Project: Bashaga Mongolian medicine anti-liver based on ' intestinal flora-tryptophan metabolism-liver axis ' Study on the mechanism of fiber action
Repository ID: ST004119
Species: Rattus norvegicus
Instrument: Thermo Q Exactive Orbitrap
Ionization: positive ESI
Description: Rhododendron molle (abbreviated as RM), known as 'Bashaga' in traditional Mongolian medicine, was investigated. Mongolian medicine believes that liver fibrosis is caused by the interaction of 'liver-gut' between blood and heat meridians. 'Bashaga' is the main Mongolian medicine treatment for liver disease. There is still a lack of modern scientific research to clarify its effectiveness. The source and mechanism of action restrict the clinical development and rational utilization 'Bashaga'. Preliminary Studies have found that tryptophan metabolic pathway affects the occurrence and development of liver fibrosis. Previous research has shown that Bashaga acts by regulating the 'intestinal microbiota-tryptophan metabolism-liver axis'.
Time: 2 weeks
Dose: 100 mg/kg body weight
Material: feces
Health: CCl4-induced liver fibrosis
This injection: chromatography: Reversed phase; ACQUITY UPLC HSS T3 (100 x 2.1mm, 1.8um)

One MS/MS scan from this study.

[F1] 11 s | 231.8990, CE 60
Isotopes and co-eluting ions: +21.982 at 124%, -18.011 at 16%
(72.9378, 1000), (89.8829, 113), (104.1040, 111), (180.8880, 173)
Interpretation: Likely inorganic or metal-containing ion. Estimated probability 0.65.
